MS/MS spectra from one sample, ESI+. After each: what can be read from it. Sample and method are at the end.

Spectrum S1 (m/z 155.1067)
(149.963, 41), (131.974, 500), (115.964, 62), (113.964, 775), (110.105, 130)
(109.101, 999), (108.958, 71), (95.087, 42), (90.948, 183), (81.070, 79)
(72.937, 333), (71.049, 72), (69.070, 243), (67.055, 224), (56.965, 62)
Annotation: Ion C9H15O2+, likely [M+H]+ of C9H14O2; structure open. Some main peaks are unassigned, so the spectrum may be mixed. Elutes at 170 s.

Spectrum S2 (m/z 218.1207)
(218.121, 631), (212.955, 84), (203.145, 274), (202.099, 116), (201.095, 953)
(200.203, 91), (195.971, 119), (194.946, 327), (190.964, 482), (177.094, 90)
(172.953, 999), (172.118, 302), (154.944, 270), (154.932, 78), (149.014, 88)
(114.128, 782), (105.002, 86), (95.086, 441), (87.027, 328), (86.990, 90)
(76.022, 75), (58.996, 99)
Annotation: The ion is C10H20NO2S+. Elutes at 180 s.

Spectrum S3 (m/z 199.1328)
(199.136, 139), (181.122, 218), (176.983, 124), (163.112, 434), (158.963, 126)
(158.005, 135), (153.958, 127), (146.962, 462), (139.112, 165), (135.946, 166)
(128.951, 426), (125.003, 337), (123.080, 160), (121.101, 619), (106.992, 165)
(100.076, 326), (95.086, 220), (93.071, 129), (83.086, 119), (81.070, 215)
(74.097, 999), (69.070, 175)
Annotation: Tentative composition C11H19O3+. This scan alone may not settle the call. Some main peaks are unassigned, so the spectrum may be mixed. Elutes at 190 s.

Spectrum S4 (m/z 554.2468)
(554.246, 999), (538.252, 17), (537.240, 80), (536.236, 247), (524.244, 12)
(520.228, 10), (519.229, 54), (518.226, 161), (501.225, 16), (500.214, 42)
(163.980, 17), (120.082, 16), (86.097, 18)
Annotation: Precursor loses H2O to 536.236, 2 H2O to 518.226, 3 H2O to 500.214. Fragments with one fitting formula: 120.082 C8H10N+, 86.097 C5H12N+. Elutes at 195 s.

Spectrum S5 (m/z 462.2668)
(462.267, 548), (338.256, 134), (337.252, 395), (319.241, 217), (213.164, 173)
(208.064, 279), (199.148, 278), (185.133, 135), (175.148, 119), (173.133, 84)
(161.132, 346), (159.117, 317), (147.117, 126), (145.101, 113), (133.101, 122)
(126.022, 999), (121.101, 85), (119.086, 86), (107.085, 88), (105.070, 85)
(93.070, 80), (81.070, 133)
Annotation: Tentative composition C26H40NO4S+. Elutes at 196 s.
Peak formulas, by exact mass: 462.267: C26H40NO4S+ precursor; 337.252: C24H33O+; 319.241: C24H31+; 213.164: C16H21+; 208.064: C7H14NO4S+; 199.148: C15H19+; 185.133: C14H17+; 175.148: C13H19+; 173.133: C13H17+; 161.132: C12H17+; 159.117: C12H15+; 147.117: C11H15+; 145.101: C11H13+; 133.101: C10H13+; 126.022: C2H8NO3S+; 121.101: C9H13+; 119.086: C9H11+; 107.085: C8H11+; 105.070: C8H9+; 93.070: C7H9+; 81.070: C6H9+

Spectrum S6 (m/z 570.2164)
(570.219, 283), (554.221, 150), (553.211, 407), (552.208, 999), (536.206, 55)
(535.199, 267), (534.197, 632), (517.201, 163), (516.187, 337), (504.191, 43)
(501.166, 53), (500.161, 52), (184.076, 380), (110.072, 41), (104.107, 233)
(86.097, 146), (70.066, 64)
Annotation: Precursor loses H2O to 552.208, 2 H2O to 534.197, 3 H2O to 516.187. Fragments with one fitting formula: 104.107 C5H14NO+, 86.097 C5H12N+, 70.066 C4H8N+. Often a marker: 104.107 (choline); isomers are possible. Elutes at 200 s.

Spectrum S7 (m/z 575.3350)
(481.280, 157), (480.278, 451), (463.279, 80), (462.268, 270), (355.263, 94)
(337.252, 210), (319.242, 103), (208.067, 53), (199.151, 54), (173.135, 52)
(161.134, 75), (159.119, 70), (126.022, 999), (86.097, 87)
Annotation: Fragments with one fitting formula: 86.097 C5H12N+. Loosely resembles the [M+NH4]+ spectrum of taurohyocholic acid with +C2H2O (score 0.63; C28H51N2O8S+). Elutes at 201 s.

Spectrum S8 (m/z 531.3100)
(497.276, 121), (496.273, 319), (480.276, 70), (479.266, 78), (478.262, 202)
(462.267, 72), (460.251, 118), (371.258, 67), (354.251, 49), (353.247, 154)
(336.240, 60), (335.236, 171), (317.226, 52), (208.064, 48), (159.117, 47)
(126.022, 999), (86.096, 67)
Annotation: Tentative composition C26H47N2O7S+. Elutes at 207 s.
Peak formulas, by exact mass: 496.273: C26H42NO6S+ (loss of H2O + NH3); 478.262: C26H40NO5S+ (loss of 2 H2O + NH3); 460.251: C26H38NO4S+ (loss of H9NO3); 371.258: C24H35O3+; 208.064: C7H14NO4S+; 159.117: C12H15+; 126.022: C2H8NO3S+; 86.096: C5H12N+
Possible structures for C26H43NO7S [M+NH4]+ (probability): CC(CCC(=O)NCCS(=O)(=O)O)C1CCC2C3C(=O)C(O)C4CC(O)CCC4(C)C3CCC12C (in silico): 14%; other: 86%

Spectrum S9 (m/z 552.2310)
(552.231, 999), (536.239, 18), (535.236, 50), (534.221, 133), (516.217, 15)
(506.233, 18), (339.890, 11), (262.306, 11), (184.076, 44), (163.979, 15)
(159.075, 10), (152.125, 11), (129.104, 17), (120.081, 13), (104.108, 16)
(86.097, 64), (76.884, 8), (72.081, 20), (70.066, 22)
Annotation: Precursor loses H2O to 534.221. Fragments with one fitting formula: 120.081 C8H10N+, 104.108 C5H14NO+, 86.097 C5H12N+, 72.081 C4H10N+, 70.066 C4H8N+. Often a marker: 70.066 (proline immonium); isomers are possible. Elutes at 209 s.

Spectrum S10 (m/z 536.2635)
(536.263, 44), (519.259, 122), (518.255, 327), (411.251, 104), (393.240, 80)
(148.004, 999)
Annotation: Tentatively CC(CCC(=O)NCCS(=O)(=O)O)C1CCC2C3C(O)CC4CC(O)CCC4(C)C3CC(=O)C12C or a related isomer (C26H43NO7S, [M+Na]+). Class: Steroids and steroid derivatives. Elutes at 209 s.
Peak formulas, by exact mass: 536.263: C26H43NNaO7S+ precursor; 518.255: C26H41NNaO6S+ (loss of H2O); 411.251: C24H36NaO4+

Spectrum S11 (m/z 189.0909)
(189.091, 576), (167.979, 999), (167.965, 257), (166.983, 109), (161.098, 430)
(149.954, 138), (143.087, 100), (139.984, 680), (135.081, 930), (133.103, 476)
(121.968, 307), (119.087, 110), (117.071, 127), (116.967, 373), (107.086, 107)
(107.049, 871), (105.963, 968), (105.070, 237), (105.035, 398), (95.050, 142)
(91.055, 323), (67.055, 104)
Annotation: The ion is C12H13O2+. Elutes at 215 s.

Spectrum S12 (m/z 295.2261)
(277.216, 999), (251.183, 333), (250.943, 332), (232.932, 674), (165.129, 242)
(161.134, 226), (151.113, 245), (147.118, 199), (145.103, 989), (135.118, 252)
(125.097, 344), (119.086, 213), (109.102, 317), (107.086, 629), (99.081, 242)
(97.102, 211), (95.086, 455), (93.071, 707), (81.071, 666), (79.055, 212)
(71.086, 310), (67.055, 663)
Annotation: Ion C18H31O3+, likely [M+H]+ of C18H30O3; structure open. Elutes at 233 s.
Peak formulas, by exact mass: 277.216: C18H29O2+ (loss of H2O); 125.097: C8H13O+; 119.086: C9H11+; 109.102: C8H13+; 107.086: C8H11+; 99.081: C6H11O+; 97.102: C7H13+; 95.086: C7H11+; 93.071: C7H9+; 81.071: C6H9+; 79.055: C6H7+; 71.086: C5H11+; 67.055: C5H7+

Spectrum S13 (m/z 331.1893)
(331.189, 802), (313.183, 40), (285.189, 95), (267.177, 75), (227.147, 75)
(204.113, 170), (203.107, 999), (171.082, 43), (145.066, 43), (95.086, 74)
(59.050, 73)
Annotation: [M+H]+ of C20H26O4; best candidate, uncertain: 15-Hydroxy-7-oxodehydroabietic acid, CC(C)(O)c1ccc2c(c1)C(=O)CC1C(C)(C(=O)O)CCCC21C. Elutes at 244 s.
Peak formulas, by exact mass: 331.189: C20H27O4+ precursor; 204.113: C13H16O2+•; 203.107: C13H15O2+; 145.066: C10H9O+; 95.086: C7H11+; 59.050: C3H7O+
Possible structures for C20H26O4 [M+H]+ (probability): 15-Hydroxy-7-oxodehydroabietic acid, CC(C)(O)c1ccc2c(c1)C(=O)CC1C(C)(C(=O)O)CCCC21C: 61%; other: 39%

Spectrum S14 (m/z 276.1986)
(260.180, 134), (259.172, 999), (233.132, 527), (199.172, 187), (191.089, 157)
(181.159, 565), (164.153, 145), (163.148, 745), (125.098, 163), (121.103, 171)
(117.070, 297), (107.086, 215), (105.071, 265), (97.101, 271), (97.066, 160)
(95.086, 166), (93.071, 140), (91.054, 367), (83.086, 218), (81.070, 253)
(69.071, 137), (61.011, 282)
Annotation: Precursor loses NH3 to 259.172. Formula candidates: C14H30NO2S+ 0.67. The first would be C14H29NO2S as [M+H]+. Assuming C14H30NO2S+: peaks explained: 259.172 C14H27O2S+, 181.159 C12H21O+, 163.148 C12H19+, 117.070 C9H9+, 107.086 C8H11+, 105.071 C8H9+, 97.101 C7H13+, 97.066 C6H9O+, 95.086 C7H11+, 93.071 C7H9+, 91.054 C7H7+, 83.086 C6H11+, 81.070 C6H9+, 69.071 C5H9+, 61.011 C2H5S+. Elutes at 251 s.

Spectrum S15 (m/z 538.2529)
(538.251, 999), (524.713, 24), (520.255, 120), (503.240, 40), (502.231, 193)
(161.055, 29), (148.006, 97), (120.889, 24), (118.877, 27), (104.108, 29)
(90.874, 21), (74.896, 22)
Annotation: Precursor loses 2 H2O to 502.231. Fragments with one fitting formula: 104.108 C5H14NO+. Often a marker: 104.108 (choline); isomers are possible. Elutes at 255 s.

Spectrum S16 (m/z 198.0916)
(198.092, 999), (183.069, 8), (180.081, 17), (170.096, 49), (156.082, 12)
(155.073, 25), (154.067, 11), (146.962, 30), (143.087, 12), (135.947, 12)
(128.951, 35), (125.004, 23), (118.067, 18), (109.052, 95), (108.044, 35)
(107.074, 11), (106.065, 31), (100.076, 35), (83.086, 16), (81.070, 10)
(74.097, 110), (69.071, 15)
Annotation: The ion is C13H12NO+. This scan alone may not settle the call. Elutes at 265 s.

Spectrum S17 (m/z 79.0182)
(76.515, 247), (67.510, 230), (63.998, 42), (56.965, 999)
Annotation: Tentative composition C5H3O+. Possibly formed in the source. Some main peaks are unassigned, so the spectrum may be mixed. Elutes at 268 s.

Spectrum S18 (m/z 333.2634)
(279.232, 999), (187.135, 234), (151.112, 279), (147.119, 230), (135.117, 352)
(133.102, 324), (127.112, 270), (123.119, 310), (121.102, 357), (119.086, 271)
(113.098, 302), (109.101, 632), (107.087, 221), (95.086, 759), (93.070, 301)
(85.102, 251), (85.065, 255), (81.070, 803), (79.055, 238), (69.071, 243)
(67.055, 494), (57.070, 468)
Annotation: Ion C18H37O5+, likely [M+H]+ of C18H36O5; structure open. Class: Fatty Acyls. Elutes at 270 s.
Peak formulas, by exact mass: 279.232: C18H31O2+ (loss of 3 H2O); 151.112: C10H15O+; 135.117: C10H15+; 133.102: C10H13+; 127.112: C8H15O+; 121.102: C9H13+; 119.086: C9H11+; 109.101: C8H13+; 95.086: C7H11+; 93.070: C7H9+; 85.102: C6H13+; 85.065: C5H9O+; 81.070: C6H9+; 79.055: C6H7+; 69.071: C5H9+; 67.055: C5H7+; 57.070: C4H9+
Possible structures for C18H36O5 [M+H]+ (probability): 9,11,12-trihydroxyoctadecanoic acid, CCCCCCC(O)C(O)CC(O)CCCCCCCC(=O)O: 9%; 10,11,12-trihydroxyoctadecanoic acid, CCCCCCC(O)C(O)C(O)CCCCCCCCC(=O)O: 6%; 9,10,12-trihydroxyoctadecanoic acid, CCCCCCC(O)CC(O)C(O)CCCCCCCC(=O)O: 5%; other: 80%

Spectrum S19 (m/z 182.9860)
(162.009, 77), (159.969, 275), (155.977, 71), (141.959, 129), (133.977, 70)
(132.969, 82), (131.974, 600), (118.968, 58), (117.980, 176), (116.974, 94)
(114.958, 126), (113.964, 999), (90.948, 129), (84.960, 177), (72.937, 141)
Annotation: Reads as inorganic or metal-containing ion. Elutes at 283 s.

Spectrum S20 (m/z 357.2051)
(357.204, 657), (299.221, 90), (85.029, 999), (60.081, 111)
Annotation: Tentative composition C20H30NaO4+. Another ion of the same compound would help confirm this. Elutes at 288 s.
Peak formulas, by exact mass: 357.204: C20H30NaO4+ precursor; 85.029: C4H5O2+

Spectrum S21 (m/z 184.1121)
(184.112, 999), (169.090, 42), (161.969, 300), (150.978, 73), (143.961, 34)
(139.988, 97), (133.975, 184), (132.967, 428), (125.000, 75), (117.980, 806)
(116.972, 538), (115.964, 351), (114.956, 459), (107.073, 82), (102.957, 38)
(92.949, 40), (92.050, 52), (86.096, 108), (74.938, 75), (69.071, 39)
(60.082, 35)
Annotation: Fragments with one fitting formula: 92.050 C6H6N+. Elutes at 313 s.

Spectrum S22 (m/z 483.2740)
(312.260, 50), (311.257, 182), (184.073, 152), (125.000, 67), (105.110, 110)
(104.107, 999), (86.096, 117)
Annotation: Fragments with one fitting formula: 104.107 C5H14NO+, 86.096 C5H12N+. Often a marker: 104.107 (choline); isomers are possible. Elutes at 316 s.

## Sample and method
Organism: Mus musculus
Mass spectrometer: Q-Exactive
Study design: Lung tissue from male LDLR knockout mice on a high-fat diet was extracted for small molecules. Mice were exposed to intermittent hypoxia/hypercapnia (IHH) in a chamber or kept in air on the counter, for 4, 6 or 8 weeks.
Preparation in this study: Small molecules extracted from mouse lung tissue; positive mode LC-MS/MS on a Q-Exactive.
Run details: medium: high-fat diet; time: 6 weeks; method: positive mode LC-MS/MS, Q-Exactive; treatment: air control; material: lung tissue; latitude and longitude as deposited: 32.84 N, 117.26 W; setting: On counter; genotype: LDLR knockout
Study: Mouse Lung Tissue Extract
Repository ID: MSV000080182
